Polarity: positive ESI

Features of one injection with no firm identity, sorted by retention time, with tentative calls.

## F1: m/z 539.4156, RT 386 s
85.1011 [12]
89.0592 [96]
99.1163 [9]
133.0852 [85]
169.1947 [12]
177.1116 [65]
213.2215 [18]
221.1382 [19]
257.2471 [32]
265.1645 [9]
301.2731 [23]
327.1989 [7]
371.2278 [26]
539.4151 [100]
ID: Tentatively Octaethylene glycol monododecyl ether, CCCCCCCCCCCCOCCOCCOCCOCCOCCOCCOCCOCCO or a related isomer (C28H58O9, [M+H]+). Likely class: Organooxygen compounds.
Peak formulas, by exact mass: 85.1011 = C6H13+; 89.0592 = C4H9O2+; 99.1163 = C7H15+; 133.0852 = C6H13O3+; 169.1947 = C12H25+; 213.2215 = C14H29O+; 221.1382 = C10H21O5+; 257.2471 = C16H33O2+; 265.1645 = C12H25O6+; 301.2731 = C18H37O3+; 327.1989 = C14H31O8+; 371.2278 = C16H35O9+ (loss of C12H24); 539.4151 = C28H59O9+ (precursor)
Possible structures for C28H58O9 [M+H]+ (probability): Octaethylene glycol monododecyl ether, CCCCCCCCCCCCOCCOCCOCCOCCOCCOCCOCCOCCO (0.51); not listed (0.49)

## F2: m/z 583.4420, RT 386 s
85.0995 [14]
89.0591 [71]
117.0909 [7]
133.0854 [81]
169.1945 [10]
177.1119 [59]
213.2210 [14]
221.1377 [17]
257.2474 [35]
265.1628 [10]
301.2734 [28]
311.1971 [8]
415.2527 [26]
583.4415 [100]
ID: Tentatively Polidocanol, CCCCCCCCCCCCOCCOCCOCCOCCOCCOCCOCCOCCOCCO or a related isomer (C30H62O10, [M+H]+). Likely class: Organooxygen compounds.
Peak formulas, by exact mass: 89.0591 = C4H9O2+; 117.0909 = C6H13O2+; 133.0854 = C6H13O3+; 169.1945 = C12H25+; 213.2210 = C14H29O+; 221.1377 = C10H21O5+; 257.2474 = C16H33O2+; 265.1628 = C12H25O6+; 301.2734 = C18H37O3+; 415.2527 = C18H39O10+ (loss of C12H24); 583.4415 = C30H63O10+ (precursor)
Possible structures for C30H62O10 [M+H]+ (probability): Polidocanol, CCCCCCCCCCCCOCCOCCOCCOCCOCCOCCOCCOCCOCCO (0.58); not listed (0.42)

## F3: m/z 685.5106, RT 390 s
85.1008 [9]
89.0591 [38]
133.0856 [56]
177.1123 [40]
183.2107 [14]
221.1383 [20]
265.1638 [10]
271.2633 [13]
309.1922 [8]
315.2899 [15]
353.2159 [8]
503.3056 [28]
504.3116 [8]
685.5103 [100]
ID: Tentatively CCCCCCCCCCCCCOCCOCCOCCOCCOCCOCCOCCOCCOCCOCCOCCO or a related isomer (C35H72O12, [M+H]+). Likely class: Organooxygen compounds.
Peak formulas, by exact mass: 85.1008 = C6H13+; 89.0591 = C4H9O2+; 133.0856 = C6H13O3+; 183.2107 = C13H27+; 221.1383 = C10H21O5+; 265.1638 = C12H25O6+; 271.2633 = C17H35O2+; 353.2159 = C16H33O8+; 503.3056 = C22H47O12+ (loss of C13H26); 685.5103 = C35H73O12+ (precursor)
Possible structures for C35H72O12 [M+H]+ (probability): CCCCCCCCCCCCCOCCOCCOCCOCCOCCOCCOCCOCCOCCOCCOCCO (0.37); CC(C)CCCCCCCCCCOCCOCCOCCOCCOCCOCCOCCOCCOCCOCCOCCO (0.04); not listed (0.59)

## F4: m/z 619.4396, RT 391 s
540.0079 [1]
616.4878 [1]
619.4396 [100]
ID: Best ion formula, uncertain: C31H64NaO10+. Another ion of the same compound would help confirm this.

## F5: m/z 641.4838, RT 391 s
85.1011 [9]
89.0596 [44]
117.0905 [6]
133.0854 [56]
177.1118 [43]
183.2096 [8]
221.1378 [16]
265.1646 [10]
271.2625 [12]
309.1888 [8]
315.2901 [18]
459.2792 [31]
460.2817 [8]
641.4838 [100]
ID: Tentatively C13-Alcohol-10-ethoxylate, CCCCCCCCCCCCCOCCOCCOCCOCCOCCOCCOCCOCCOCCOCCO or a related isomer (C33H68O11, [M+H]+).
Peak formulas, by exact mass: 85.1011 = C6H13+; 89.0596 = C4H9O2+; 117.0905 = C6H13O2+; 133.0854 = C6H13O3+; 183.2096 = C13H27+; 221.1378 = C10H21O5+; 265.1646 = C12H25O6+; 271.2625 = C17H35O2+; 309.1888 = C14H29O7+; 459.2792 = C20H43O11+ (loss of C13H26); 641.4838 = C33H69O11+ (precursor)
Possible structures for C33H68O11 [M+H]+ (probability): C13-Alcohol-10-ethoxylate, CCCCCCCCCCCCCOCCOCCOCCOCCOCCOCCOCCOCCOCCOCCO (0.34); CC(C)CCCCCCCCCCOCCOCCOCCOCCOCCOCCOCCOCCOCCOCCO (0.03); not listed (0.63)

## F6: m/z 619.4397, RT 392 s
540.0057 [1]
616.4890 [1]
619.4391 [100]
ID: Best ion formula, uncertain: C31H64NaO10+. Another ion of the same compound would help confirm this.

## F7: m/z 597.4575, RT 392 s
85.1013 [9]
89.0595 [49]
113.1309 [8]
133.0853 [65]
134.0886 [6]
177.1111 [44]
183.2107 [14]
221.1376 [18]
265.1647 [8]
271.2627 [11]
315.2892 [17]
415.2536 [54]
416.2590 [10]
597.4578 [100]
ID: C31H65O10+; most likely C31H64O10 as [M+H]+. No structure assigned.
Peak formulas, by exact mass: 85.1013 = C6H13+; 89.0595 = C4H9O2+; 133.0853 = C6H13O3+; 183.2107 = C13H27+; 221.1376 = C10H21O5+; 265.1647 = C12H25O6+; 271.2627 = C17H35O2+; 315.2892 = C19H39O3+; 415.2536 = C18H39O10+ (loss of C13H26); 597.4578 = C31H65O10+ (precursor)
Possible structures for C31H64O10 [M+H]+ (probability): CCCCCCCCCCCCCOCCOCCOCCOCCOCCOCCOCCOCCOCCO (0.35); CCCCCCCCCCC(C)COCCOCCOCCOCCOCCOCCOCCOCCOCCO (0.04); CC(C)CCCCCCCCCCOCCOCCOCCOCCOCCOCCOCCOCCOCCO (0.04); CCCCCCCC(CCCCC)OCCOCCOCCOCCOCCOCCOCCOCCOCCO (0.03); not listed (0.54)

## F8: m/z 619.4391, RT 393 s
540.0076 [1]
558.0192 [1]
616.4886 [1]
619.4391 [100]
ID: Best ion formula, uncertain: C31H64NaO10+. Another ion of the same compound would help confirm this.

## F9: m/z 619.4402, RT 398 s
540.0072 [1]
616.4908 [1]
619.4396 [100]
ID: The ion is C31H64NaO10+. Another ion of the same compound would help confirm this.

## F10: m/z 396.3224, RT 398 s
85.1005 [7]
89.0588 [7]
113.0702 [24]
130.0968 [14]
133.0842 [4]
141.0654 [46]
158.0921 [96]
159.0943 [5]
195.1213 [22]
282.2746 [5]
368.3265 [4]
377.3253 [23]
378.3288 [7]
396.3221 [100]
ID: Best ion formula, uncertain: C22H42N3O3+. Likely class: Carboxylic acids and derivatives.
Peak formulas, by exact mass: 85.1005 = C6H13+; 113.0702 = C5H9N2O+; 130.0968 = C5H12N3O+; 141.0654 = C6H9N2O2+; 158.0921 = C6H12N3O2+; 396.3221 = C22H42N3O3+ (precursor)

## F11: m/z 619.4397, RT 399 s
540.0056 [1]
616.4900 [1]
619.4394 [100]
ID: The ion is C31H64NaO10+. Another ion of the same compound would help confirm this.

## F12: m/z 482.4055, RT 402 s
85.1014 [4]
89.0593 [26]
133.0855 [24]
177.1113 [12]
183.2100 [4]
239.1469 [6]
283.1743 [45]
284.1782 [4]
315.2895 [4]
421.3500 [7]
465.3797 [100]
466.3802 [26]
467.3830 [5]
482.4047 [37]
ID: The ion is C25H56NO7+. Another ion of the same compound would help confirm this.

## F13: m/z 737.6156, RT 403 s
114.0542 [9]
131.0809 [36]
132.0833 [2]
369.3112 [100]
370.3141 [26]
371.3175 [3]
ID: Best ion formula, uncertain: C42H81N4O6+.
Peak formulas, by exact mass: 114.0542 = C5H8NO2+; 131.0809 = C5H11N2O2+; 369.3112 = C21H41N2O3+

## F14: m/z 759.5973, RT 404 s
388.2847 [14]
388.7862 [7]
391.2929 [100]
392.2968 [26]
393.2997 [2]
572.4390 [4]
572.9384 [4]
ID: Best ion formula, uncertain: C42H80N4NaO6+. Another ion of the same compound would help confirm this.
Peak formulas, by exact mass: 388.2847 = C24H38NO3+; 572.4390 = C32H59N3NaO4+ (loss of C10H21NO2)

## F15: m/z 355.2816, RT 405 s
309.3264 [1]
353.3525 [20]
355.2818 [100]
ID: Best ion formula, uncertain: C19H40NaO4+. Another ion of the same compound would help confirm this.

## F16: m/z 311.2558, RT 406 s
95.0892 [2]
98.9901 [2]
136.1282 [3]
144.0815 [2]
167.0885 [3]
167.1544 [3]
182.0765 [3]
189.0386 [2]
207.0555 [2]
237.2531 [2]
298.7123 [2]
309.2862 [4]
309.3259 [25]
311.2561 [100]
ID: The ion is C17H36NaO3+. Another ion of the same compound would help confirm this.

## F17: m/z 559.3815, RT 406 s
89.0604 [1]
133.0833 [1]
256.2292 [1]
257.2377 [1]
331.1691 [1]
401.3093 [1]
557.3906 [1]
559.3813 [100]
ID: Best ion formula, uncertain: C28H56NaO9+. A better scan would help confirm this.

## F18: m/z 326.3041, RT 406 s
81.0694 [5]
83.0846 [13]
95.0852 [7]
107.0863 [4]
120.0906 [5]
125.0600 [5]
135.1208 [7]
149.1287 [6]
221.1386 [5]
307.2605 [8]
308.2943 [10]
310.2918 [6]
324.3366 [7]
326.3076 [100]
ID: Low-mass fragments fit 125.0600 C7H9O2+, 95.0852 C7H11+, 83.0846 C6H11+, 81.0694 C6H9+. No confident formula. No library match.

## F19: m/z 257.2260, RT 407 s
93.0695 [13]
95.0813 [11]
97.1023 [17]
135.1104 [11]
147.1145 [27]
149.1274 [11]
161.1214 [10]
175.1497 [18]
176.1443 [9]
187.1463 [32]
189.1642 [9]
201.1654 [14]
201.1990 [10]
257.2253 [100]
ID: Best ion formula, uncertain: C19H29+. A better scan would help confirm this.

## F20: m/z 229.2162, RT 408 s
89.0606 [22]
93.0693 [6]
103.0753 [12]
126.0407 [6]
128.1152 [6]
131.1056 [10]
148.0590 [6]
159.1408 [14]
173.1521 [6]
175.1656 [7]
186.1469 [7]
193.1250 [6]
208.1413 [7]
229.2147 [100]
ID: C14H29O2+; most likely C14H28O2 as [M+H]+. No structure assigned.

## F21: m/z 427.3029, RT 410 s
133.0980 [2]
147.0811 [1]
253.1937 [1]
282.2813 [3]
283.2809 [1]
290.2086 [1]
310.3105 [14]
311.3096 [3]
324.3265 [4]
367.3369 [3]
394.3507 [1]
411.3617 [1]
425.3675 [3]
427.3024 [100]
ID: Best ion formula, uncertain: C22H44NaO6+. Another ion of the same compound would help confirm this.

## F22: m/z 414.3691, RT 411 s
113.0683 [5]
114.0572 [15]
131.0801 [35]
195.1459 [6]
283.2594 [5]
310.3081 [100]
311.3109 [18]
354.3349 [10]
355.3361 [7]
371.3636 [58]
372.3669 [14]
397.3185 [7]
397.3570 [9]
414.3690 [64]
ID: The ion is C23H48N3O3+. A better scan would help confirm this.
Peak formulas, by exact mass: 131.0801 = C5H11N2O2+; 310.3081 = C20H40NO+ (loss of C3H8N2O2); 354.3349 = C22H44NO2+ (loss of CH4N2O); 371.3636 = C22H47N2O2+ (loss of HNCO); 414.3690 = C23H48N3O3+ (precursor)
Possible structures for C23H47N3O3 [M+H]+ (probability): N-[2-[carbamoyl(2-hydroxyethyl)amino]ethyl]octadecanamide, CCCCCCCCCCCCCCCCCC(=O)NCCN(CCO)C(N)=O (0.11); not listed (0.89)

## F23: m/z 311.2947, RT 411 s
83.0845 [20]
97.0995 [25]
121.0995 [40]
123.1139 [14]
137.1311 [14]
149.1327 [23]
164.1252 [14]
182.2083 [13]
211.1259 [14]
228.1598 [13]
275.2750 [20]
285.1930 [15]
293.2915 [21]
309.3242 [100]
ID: Best ion formula, uncertain: C20H39O2+.

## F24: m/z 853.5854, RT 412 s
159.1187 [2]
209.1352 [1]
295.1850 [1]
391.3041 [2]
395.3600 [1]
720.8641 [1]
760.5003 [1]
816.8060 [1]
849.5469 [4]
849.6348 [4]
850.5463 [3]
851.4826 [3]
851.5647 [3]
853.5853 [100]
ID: Best ion formula, uncertain: C42H86NaO15+. Another ion of the same compound would help confirm this.

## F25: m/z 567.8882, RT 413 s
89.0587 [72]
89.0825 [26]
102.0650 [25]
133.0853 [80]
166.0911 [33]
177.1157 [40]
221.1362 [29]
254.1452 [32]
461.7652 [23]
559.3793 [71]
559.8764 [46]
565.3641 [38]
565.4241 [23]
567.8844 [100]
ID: Low-mass fragments fit 133.0853 C6H13O3+, 89.0587 C4H9O2+. Commonly read as 133.0853 (polyethylene glycol unit), 89.0587 (polyethylene glycol unit), though other structures fit. No confident formula. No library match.

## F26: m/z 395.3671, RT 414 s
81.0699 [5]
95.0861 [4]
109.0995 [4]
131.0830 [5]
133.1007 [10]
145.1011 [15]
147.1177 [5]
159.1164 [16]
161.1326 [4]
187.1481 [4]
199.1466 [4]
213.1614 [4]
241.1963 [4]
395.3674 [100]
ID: Best ion formula, uncertain: C29H47+. Likely class: Steroids and steroid derivatives.
Peak formulas, by exact mass: 81.0699 = C6H9+; 95.0861 = C7H11+; 133.1007 = C10H13+; 145.1011 = C11H13+; 159.1164 = C12H15+; 161.1326 = C12H17+; 187.1481 = C14H19+; 199.1466 = C15H19+ (loss of C14H28); 395.3674 = C29H47+ (precursor)
Possible structures (probability): Ikshusterol, CCC(CCC(C)C1CCC2C3C(O)C=C4CC(O)CCC4(C)C3CCC12C)C(C)C as [M+H-2H2O]+ (0.19); Stigmast-4-ene-3,6-diol, CCC(CCC(C)C1CCC2C3CC(O)C4=CC(O)CCC4(C)C3CCC12C)C(C)C as [M+H-2H2O]+ (0.04); CCC(CCC(C)C1CCC2C3C=CC4=CC=CCC4(C)C3CCC12C)C(C)C as [M+H]+ (0.04); not listed (0.73)

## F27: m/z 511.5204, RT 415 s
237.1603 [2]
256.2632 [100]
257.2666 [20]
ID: Possibly a dimer of the ion at 256.2632. Formula candidates: C32H67N2O2+ (49% of fragment height). The first would be C32H66N2O2 as [M+H]+. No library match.

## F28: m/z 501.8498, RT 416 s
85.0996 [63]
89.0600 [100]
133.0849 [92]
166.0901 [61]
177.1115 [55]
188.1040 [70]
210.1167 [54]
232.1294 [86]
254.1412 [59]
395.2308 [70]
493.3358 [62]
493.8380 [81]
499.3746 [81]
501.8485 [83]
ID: Low-mass fragments fit 89.0600 C4H9O2+. Commonly read as 89.0600 (polyethylene glycol unit), though other structures fit. No confident formula. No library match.

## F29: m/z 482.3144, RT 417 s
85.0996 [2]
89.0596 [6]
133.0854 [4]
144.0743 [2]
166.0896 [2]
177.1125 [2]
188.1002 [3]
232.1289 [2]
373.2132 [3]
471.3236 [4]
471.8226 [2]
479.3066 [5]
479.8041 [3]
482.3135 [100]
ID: Low-mass fragments fit 133.0854 C6H13O3+, 89.0596 C4H9O2+. Commonly read as 133.0854 (polyethylene glycol unit), 89.0596 (polyethylene glycol unit), though other structures fit. No confident formula. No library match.
